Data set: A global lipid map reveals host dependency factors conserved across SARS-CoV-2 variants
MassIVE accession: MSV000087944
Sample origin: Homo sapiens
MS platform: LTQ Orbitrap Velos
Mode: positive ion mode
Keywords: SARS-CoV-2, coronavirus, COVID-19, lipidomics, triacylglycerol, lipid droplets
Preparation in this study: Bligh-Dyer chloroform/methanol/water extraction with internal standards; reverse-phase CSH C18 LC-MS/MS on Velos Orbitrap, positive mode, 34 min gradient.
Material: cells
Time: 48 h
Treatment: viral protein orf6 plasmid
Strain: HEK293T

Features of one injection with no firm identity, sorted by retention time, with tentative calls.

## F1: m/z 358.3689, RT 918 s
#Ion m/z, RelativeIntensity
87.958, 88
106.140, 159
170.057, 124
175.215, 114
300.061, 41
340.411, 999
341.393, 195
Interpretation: Best ion formula, uncertain: C22H48NO2+.

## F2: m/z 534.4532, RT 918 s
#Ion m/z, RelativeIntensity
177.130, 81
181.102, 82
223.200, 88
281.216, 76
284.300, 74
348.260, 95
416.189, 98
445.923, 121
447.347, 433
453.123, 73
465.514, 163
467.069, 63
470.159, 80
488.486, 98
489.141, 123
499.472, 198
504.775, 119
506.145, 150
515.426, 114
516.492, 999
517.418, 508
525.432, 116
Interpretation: Best ion formula, uncertain: C33H60NO4+. Some main peaks are unassigned, so the spectrum may be mixed.

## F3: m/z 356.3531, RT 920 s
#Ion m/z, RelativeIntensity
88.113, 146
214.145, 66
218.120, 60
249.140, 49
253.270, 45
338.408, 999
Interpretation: The ion is C22H46NO2+. Some main peaks are unassigned, so the spectrum may be mixed.

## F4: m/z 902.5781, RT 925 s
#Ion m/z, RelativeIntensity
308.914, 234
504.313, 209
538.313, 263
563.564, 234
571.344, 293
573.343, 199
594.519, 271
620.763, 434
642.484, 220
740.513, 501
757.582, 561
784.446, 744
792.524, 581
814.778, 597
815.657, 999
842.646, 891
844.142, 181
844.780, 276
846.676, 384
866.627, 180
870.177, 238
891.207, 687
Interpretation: Best ion formula, uncertain: C47H85NO13P+. This scan alone may not settle the call.

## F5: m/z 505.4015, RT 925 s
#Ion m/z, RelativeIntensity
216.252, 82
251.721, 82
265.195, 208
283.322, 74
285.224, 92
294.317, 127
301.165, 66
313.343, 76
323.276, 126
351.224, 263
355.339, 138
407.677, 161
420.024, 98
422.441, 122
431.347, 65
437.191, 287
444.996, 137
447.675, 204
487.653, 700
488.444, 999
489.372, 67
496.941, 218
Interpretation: Best ion formula, uncertain: C30H53N2O4+. This scan alone may not settle the call. Some main peaks are unassigned, so the spectrum may be mixed.

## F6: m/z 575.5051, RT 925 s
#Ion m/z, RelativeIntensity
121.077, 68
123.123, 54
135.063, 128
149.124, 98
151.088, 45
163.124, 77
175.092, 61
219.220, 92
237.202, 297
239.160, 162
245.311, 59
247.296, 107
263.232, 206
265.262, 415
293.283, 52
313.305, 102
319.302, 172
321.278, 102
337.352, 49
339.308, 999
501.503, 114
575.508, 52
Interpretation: Best ion formula, uncertain: C37H67O4+. This scan alone may not settle the call. Some main peaks are unassigned, so the spectrum may be mixed.

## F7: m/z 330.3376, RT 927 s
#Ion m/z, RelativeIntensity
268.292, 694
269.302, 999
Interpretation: Best ion formula, uncertain: C20H44NO2+. Some main peaks are unassigned, so the spectrum may be mixed.

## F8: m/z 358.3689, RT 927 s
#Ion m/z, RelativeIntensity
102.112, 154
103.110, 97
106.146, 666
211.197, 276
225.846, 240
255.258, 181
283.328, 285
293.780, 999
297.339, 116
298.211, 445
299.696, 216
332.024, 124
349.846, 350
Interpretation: Best ion formula, uncertain: C22H48NO2+.

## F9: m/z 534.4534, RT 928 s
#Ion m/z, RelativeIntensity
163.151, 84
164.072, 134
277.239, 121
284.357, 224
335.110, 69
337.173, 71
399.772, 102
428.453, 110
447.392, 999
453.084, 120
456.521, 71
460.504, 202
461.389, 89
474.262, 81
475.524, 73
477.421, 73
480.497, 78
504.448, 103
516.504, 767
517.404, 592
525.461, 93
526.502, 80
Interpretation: Best ion formula, uncertain: C33H60NO4+. This scan alone may not settle the call. Some main peaks are unassigned, so the spectrum may be mixed.

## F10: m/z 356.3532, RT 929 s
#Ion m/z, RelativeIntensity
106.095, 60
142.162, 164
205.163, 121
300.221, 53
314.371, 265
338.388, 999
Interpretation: The ion is C22H46NO2+. Some main peaks are unassigned, so the spectrum may be mixed.

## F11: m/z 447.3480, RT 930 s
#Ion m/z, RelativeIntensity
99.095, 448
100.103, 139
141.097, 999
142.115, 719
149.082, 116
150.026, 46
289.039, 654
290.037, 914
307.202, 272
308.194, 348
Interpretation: Best ion formula, uncertain: C28H47O4+. This scan alone may not settle the call. Some main peaks are unassigned, so the spectrum may be mixed.

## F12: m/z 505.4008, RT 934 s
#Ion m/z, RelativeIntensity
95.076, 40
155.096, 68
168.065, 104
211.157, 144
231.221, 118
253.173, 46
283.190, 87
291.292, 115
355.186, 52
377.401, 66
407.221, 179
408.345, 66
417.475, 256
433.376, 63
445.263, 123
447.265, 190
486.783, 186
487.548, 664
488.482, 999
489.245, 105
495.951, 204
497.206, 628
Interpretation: Best ion formula, uncertain: C30H53N2O4+. This scan alone may not settle the call. Some main peaks are unassigned, so the spectrum may be mixed.

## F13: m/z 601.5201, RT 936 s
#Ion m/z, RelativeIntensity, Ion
93.070, 222, C7H9+
95.086, 999, C7H11+
97.101, 388, C7H13+
107.086, 152, C8H11+
109.101, 569, C8H13+
111.117, 156, C8H15+
121.101, 320, C9H13+
123.117, 325, C9H15+
133.102, 103, C10H13+
135.117, 308, C10H15+
137.132, 149, C10H17+
147.118, 108, C11H15+
149.133, 218, C11H17+
151.149, 89, C11H19+
161.133, 91, C12H17+
163.149, 108, C12H19+
175.149, 77, C13H19+
245.228, 66, C18H29+
247.242, 107, 
263.238, 148, C18H31O+
265.253, 213, C18H33O+
601.521, 990, precursor
Interpretation: C39H69O4+; most likely C39H70O5 as [M+H-H2O]+. No structure assigned. Estimated probability 0.83.

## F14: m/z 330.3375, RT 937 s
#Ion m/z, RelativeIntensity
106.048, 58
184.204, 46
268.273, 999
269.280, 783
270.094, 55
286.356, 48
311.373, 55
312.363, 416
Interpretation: Best ion formula, uncertain: C20H44NO2+. This scan alone may not settle the call. Some main peaks are unassigned, so the spectrum may be mixed.

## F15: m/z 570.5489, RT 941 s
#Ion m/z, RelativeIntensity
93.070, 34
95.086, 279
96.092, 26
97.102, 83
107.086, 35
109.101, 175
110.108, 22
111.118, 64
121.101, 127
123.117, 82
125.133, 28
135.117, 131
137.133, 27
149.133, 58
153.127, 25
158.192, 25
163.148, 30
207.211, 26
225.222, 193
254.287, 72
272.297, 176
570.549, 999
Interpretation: By mass alone: 163.148 C12H19+, 149.133 C11H17+, 137.133 C10H17+, 135.117 C10H15+, 125.133 C9H17+, 123.117 C9H15+, 121.101 C9H13+, 111.118 C8H15+, 109.101 C8H13+, 107.086 C8H11+, 97.102 C7H13+, 95.086 C7H11+, 93.070 C7H9+.

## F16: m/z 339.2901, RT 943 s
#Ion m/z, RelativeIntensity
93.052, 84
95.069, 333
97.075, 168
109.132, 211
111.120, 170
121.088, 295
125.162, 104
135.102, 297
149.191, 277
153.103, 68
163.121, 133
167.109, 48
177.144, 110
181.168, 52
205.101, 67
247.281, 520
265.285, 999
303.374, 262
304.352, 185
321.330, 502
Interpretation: Best ion formula, uncertain: C21H39O3+. This scan alone may not settle the call. Some main peaks are unassigned, so the spectrum may be mixed.

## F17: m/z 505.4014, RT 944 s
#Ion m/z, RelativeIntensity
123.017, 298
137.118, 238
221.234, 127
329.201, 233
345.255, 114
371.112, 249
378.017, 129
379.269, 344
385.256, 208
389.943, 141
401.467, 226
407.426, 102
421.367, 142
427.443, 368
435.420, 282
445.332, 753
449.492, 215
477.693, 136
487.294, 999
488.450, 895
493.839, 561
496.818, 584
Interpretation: Best ion formula, uncertain: C30H53N2O4+. This scan alone may not settle the call. Some main peaks are unassigned, so the spectrum may be mixed.

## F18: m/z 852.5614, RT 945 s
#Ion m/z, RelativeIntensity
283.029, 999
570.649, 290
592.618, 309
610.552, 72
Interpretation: Best ion formula, uncertain: C43H83NO13P+. This scan alone may not settle the call.

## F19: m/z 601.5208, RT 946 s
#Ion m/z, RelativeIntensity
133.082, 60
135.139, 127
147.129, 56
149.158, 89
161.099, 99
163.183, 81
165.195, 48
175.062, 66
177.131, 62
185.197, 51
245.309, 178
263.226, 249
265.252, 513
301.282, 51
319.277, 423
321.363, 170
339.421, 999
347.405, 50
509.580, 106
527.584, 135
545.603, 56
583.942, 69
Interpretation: Best ion formula, uncertain: C39H69O4+. This scan alone may not settle the call.

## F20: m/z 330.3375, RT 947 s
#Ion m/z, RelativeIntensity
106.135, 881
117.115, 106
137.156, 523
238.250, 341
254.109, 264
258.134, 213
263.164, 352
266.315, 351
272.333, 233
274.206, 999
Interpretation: Best ion formula, uncertain: C20H44NO2+. Some main peaks are unassigned, so the spectrum may be mixed.

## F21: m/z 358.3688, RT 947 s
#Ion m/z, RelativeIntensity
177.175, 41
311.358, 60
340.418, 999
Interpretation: The ion is C22H48NO2+.

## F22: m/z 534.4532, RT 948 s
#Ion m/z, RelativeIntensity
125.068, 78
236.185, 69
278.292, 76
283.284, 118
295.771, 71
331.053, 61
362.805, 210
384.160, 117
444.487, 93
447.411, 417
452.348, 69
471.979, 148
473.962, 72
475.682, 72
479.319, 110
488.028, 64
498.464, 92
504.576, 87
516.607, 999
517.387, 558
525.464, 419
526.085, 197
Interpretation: Best ion formula, uncertain: C33H60NO4+. This scan alone may not settle the call. Some main peaks are unassigned, so the spectrum may be mixed.
